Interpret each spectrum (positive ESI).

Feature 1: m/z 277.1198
strong (>30%): 277.1206 [C14H17N2O4+ precursor] 231.1155 86.0975 [C5H12N+]
medium (5-30%): 260.1305 260.0940 [C14H14NO4+ loss of NH3] 259.1430 259.1095 [C14H15N2O3+ loss of H2O] 246.1146 245.1293 233.1305 [C13H17N2O2+ loss of CO2] 232.1356 232.0970 218.1194 [C13H16NO2+ loss of CHNO2] 218.0834 [C12H12NO3+ loss of C2H5NO] 189.0920 [C12H13O2+ loss of C2H4N2O2] 161.0975 [C11H13O+] 147.1220 146.1182 133.1023 124.0765 [C7H10NO+] 119.0869 [C9H11+] 105.0711 [C8H9+] 100.0768 [C5H10NO+] 87.1006 84.0455 [C4H6NO+]
weak (<5%): 203.1083 [C13H15O2+ loss of CH2N2O2] 175.1132 [C12H15O+] 159.1183 [C12H15+] 149.0974 [C10H13O+] 147.0812 [C10H11O+] 145.1021 [C11H13+] 131.0869 [C10H11+] 130.0508 [C5H8NO3+] 97.0661 [C6H9O+] 91.0554 [C7H7+] 85.0490
What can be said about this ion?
Likely formula C14H16N2O4 ([M+H]+, ion C14H17N2O4+). Eluted at 238 s.
Candidates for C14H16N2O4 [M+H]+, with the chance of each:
O=C(O)CCC1NC(=O)N(CCc2ccccc2)C1=O: 0.13
CC1(CCc2ccccc2)NC(=O)N(CC(=O)O)C1=O: 0.06
not listed: 0.81

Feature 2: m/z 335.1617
strong (>30%): 335.1615 [C17H23N2O5+ precursor]
medium (5-30%): 318.1366 [C17H20NO5+ loss of NH3] 318.0997 317.1498 317.1119 303.1349 [C16H19N2O4+ loss of CH4O] 289.1519 289.1152 276.1245 [C15H18NO4+ loss of C2H5NO] 275.1385 272.0947 [C15H14NO4+ loss of C2H9NO] 271.1027 246.1149 [C14H16NO3+ loss of C3H7NO2] 229.0864 [C14H13O3+] 199.1121 [C14H15O+] 194.1186 [C11H16NO2+] 189.0760 188.0714 [C11H10NO2+] 173.0967 [C12H13O+] 171.1177 [C13H15+] 146.0605 [C9H8NO+] 138.0921 [C8H12NO+] 131.0861 [C10H11+] 124.0762 [C7H10NO+] 122.0608 [C7H8NO+] 120.0819 [C8H10N+] 119.0861 [C9H11+] 109.0657 [C7H9O+] 93.0710 [C7H9+] 84.0454 [C4H6NO+]
weak (<5%): 317.1878 221.1549 [C14H21O2+] 187.1118 159.0811 [C11H11O+] 135.0811 72.0817 [C4H10N+]
Which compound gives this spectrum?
Best ion formula, uncertain: C17H23N2O5+. Eluted at 243 s.

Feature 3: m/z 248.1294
strong (>30%): 248.1295 [C14H18NO3+ precursor]
medium (5-30%): 231.1512 231.1170 230.1553 230.1184 [C14H16NO2+ loss of H2O] 229.1352 202.1238 [C13H16NO+ loss of CH2O2] 131.0861 [C10H11+]
weak (<5%): 230.1373 230.0812 204.1026 [C12H14NO2+ loss of C2H4O] 203.1561 203.1079 [C13H15O2+ loss of CH3NO] 202.0882 [C12H12NO2+ loss of C2H6O] 189.0895 188.1074 [C12H14NO+ loss of C2H4O2] 176.1077 [C11H14NO+ loss of C3H4O2] 175.1108 175.0758 [C11H11O2+ loss of C3H7NO] 174.0924 [C11H12NO+ loss of C3H6O2] 161.0969 [C11H13O+ loss of C3H5NO2] 159.1173 [C12H15+ loss of C2H3NO3] 157.1020 [C12H13+ loss of C2H5NO3] 147.1175 [C11H15+] 147.0807 [C10H11O+] 146.0963 145.1018 [C11H13+] 130.0658 [C9H8N+] 119.0861 [C9H11+] 109.0656 [C7H9O+] 107.0863 [C8H11+] 105.0707 [C8H9+] 100.0766 [C5H10NO+] 96.0818 [C6H10N+] 93.0708 [C7H9+] 91.0550 [C7H7+]
What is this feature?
Likely formula C14H17NO3 ([M+H]+, ion C14H18NO3+). Eluted at 240 s.

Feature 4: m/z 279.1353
strong (>30%): 279.1358 [C14H19N2O4+ precursor] 261.1246 [C14H17N2O3+ loss of H2O]
medium (5-30%): 262.1456 262.1087 [C14H16NO4+ loss of NH3] 261.1607 260.1296 248.1288 248.0943 [C13H14NO4+ loss of CH5N] 247.1455 247.1093 [C13H15N2O3+ loss of CH4O] 244.0978 [C14H14NO3+ loss of H2O + NH3] 234.1129 [C13H16NO3+ loss of CH3NO] 233.1292 [C13H17N2O2+ loss of CH2O2] 233.0795 221.0809 220.0840 216.1019 202.0866 [C12H12NO2+ loss of C2H7NO2] 190.1234 [C12H16NO+ loss of C2H3NO3] 188.1066 188.0573 187.1127 [C13H15O+ loss of CH4N2O3] 178.0869 [C10H12NO2+] 174.0917 [C11H12NO+] 173.0969 [C12H13O+] 161.0964 [C11H13O+] 149.0240 [C8H5O3+] 145.1019 [C11H13+] 136.0626 124.0765 [C7H10NO+] 120.0815 [C8H10N+] 119.0864 [C9H11+] 105.0708 [C8H9+] 100.0766 [C5H10NO+] 86.0974 [C5H12N+] 85.0295 [C4H5O2+]
Annotation?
Likely formula C14H18N2O4 ([M+H]+, ion C14H19N2O4+). A better scan would help confirm this. Eluted at 241 s.
Candidates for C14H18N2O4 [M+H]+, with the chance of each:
alpha-ribazole, Cc1cc2ncn(C3OC(CO)C(O)C3O)c2cc1C: 0.10
not listed: 0.90

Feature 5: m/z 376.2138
strong (>30%): 376.2137 [C21H30NO5+ precursor]
medium (5-30%): 359.1638 359.1218 358.1317
weak (<5%): 345.1469 345.1084 331.1655 331.1254 330.1384 313.1523 287.1331 271.0983 257.1186 [C16H17O3+] 241.1229 [C16H17O2+] 239.1082 227.1072 [C15H15O2+] 215.1067 201.0923 [C13H13O2+] 197.0971 [C14H13O+] 164.0713 [C9H10NO2+] 163.0758 [C10H11O2+] 157.1022 [C12H13+] 137.0969 [C9H13O+] 133.0657 [C9H9O+] 119.0862 [C9H11+] 111.0450 [C6H7O2+] 109.0658 [C7H9O+] 99.0449 [C5H7O2+] 95.0863 [C7H11+] 95.0502 [C6H7O+] 93.0711 [C7H9+] 86.0974 84.0455 83.0502 [C5H7O+] 81.0711 [C6H9+] 70.0662
What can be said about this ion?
Best ion formula, uncertain: C21H30NO5+. Eluted at 239 s.

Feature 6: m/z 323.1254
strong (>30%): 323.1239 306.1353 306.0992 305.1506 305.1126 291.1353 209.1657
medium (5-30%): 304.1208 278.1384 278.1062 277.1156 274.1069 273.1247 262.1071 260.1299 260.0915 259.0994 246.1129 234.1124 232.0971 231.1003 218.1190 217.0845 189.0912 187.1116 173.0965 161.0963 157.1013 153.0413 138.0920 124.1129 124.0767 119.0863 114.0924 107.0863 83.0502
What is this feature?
Best ion formula, uncertain: C15H19N2O6+. A better scan would help confirm this. Eluted at 245 s.

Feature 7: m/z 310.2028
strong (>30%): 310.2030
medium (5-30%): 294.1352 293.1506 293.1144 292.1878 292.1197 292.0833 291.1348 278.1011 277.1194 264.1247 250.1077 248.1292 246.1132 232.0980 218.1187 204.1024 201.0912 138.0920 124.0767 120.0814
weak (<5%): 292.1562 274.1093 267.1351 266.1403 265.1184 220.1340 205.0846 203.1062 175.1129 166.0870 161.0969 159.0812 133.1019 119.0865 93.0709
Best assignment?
Ion formula C17H28NO4+; adduct and structure open. A better scan would help confirm this. Eluted at 240 s.

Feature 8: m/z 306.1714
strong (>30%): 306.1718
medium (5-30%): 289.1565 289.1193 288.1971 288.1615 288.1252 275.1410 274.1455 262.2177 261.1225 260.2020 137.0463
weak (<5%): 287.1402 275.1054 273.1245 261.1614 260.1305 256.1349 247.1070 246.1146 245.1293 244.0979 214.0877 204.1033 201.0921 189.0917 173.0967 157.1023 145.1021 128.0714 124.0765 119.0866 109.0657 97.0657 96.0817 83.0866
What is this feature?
Ion formula C17H24NO4+; adduct and structure open. A better scan would help confirm this. Eluted at 242 s.

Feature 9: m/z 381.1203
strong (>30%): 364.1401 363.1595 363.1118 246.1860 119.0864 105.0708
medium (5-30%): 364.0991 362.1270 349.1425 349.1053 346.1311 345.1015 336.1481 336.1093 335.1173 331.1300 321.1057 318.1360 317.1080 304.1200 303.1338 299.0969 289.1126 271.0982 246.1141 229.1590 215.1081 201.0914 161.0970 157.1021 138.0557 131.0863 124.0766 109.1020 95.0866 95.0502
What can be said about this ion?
Best ion formula, uncertain: C18H21O9+. Eluted at 235 s.

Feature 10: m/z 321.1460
strong (>30%): 321.1462 [C16H21N2O5+ precursor]
medium (5-30%): 304.1558 304.1205 [C16H18NO5+ loss of NH3] 304.0829 303.1719 303.1340 303.0967 302.1779 289.1200 [C15H17N2O4+ loss of CH4O] 276.1250 [C15H18NO4+ loss of CH3NO] 275.1400 [C15H19N2O3+ loss of CH2O2] 275.0967 261.1229 258.1150 [C15H16NO3+ loss of CH5NO2] 233.1305 [C13H17N2O2+ loss of C3H4O3] 232.0981 [C13H14NO3+ loss of C3H7NO2] 230.1194 [C14H16NO2+ loss of C2H5NO3] 216.1033 [C13H14NO2+] 215.1076 [C14H15O2+] 213.1285 [C15H17O+] 209.1667 201.0925 [C13H13O2+] 187.1124 [C13H15O+] 185.0973 [C13H13O+] 173.0975 [C12H13O+] 161.0969 [C11H13O+] 159.0809 [C11H11O+] 147.0810 [C10H11O+] 145.1020 [C11H13+] 143.0862 [C11H11+] 136.0761 [C8H10NO+] 109.0657 [C7H9O+]
weak (<5%): 259.1441 257.1208 244.0984 [C14H14NO3+ loss of C2H7NO2] 124.0764 [C7H10NO+]
Identity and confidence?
Best ion formula, uncertain: C16H21N2O5+. Eluted at 245 s.

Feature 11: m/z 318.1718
strong (>30%): 318.1716 [C18H24NO4+ precursor]
medium (5-30%): 301.1177 273.1215
weak (<5%): 301.1538 300.1982 300.1626 [C18H22NO3+ loss of H2O] 299.1032 287.1041 283.1100 275.1405 275.1045 230.1185 [C14H16NO2+ loss of C4H8O2] 227.1084 [C15H15O2+ loss of C3H9NO2] 213.0914 [C14H13O2+] 197.0969 [C14H13O+] 187.0756 [C12H11O2+] 185.0968 [C13H13O+] 183.1175 [C14H15+] 173.0967 [C12H13O+] 159.0814 [C11H11O+] 157.1018 [C12H13+] 151.0760 [C9H11O2+] 149.0606 [C9H9O2+] 145.1022 [C11H13+] 136.0763 [C8H10NO+] 135.0813 124.0765 [C7H10NO+] 123.0814 109.0656 [C7H9O+] 107.0861 [C8H11+] 105.0708 [C8H9+] 93.0710 [C7H9+] 86.0975 [C5H12N+] 84.0819 [C5H10N+] 84.0454 [C4H6NO+] 70.0662 [C4H8N+]
What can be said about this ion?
Ion formula C18H24NO4+; adduct and structure open. A better scan would help confirm this. Eluted at 231 s.

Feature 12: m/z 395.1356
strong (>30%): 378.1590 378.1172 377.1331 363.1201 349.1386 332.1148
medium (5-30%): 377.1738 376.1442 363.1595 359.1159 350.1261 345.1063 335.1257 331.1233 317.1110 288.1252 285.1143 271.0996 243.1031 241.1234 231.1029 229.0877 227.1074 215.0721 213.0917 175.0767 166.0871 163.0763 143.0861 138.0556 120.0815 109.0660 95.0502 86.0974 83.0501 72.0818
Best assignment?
Likely metal adduct ion. Eluted at 235 s.

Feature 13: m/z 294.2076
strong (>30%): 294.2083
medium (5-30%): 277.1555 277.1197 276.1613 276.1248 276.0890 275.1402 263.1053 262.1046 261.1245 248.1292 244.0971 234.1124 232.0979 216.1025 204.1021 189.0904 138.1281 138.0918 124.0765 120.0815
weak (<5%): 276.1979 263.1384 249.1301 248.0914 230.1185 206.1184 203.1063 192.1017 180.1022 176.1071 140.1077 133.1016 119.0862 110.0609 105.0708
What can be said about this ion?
Ion formula C17H28NO3+; adduct and structure open. Eluted at 241 s.

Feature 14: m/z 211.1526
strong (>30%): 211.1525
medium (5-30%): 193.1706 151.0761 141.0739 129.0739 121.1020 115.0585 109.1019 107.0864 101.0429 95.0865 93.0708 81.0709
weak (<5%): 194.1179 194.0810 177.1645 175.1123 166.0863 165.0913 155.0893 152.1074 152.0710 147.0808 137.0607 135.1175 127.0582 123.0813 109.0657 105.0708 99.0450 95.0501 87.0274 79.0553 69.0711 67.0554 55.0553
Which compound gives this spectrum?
Precursor loses H2S to 177.1645, C4H8 to 155.0893. Small ions: 135.1175 C10H15+, 109.1019 C8H13+, 107.0864 C8H11+, 95.0865 C7H11+, 93.0708 C7H9+, 81.0709 C6H9+, 79.0553 C6H7+, 69.0711 C5H9+, 67.0554 C5H7+, 55.0553 C4H7+. No confident formula. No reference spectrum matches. Eluted at 242 s.

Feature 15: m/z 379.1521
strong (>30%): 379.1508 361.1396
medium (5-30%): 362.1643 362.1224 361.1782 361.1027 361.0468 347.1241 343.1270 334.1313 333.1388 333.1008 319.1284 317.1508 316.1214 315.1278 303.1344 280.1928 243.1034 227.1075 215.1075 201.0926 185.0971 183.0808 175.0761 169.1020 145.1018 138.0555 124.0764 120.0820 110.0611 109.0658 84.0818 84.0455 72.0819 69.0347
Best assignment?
Precursor loses CH3NO to 334.1313. Small ions: 169.1020 C13H13+, 145.1018 C11H13+, 124.0764 C7H10NO+, 120.0820 C8H10N+, 110.0611 C6H8NO+, 109.0658 C7H9O+, 84.0818 C5H10N+, 84.0455 C4H6NO+, 72.0819 C4H10N+, 69.0347 C4H5O+. Commonly read as 120.0820 (phenylalanine immonium), 84.0818 (lysine or pipecolate immonium), 84.0455 (glutamate or glutamine fragment), though other structures fit. No confident formula. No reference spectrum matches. Eluted at 233 s.

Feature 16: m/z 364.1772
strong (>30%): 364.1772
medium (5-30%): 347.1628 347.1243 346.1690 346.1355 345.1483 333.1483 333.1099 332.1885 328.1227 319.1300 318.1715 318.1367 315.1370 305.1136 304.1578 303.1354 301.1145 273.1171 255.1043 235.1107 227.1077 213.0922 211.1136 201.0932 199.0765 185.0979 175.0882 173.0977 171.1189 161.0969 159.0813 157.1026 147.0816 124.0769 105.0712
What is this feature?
Ion formula C19H26NO6+; adduct and structure open. Eluted at 234 s.

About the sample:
Source given for the study: environmental samples
Method: laboratory 12
Material: algae extract 45% in marine DOM
Extract: PPL solid-phase extraction
Project: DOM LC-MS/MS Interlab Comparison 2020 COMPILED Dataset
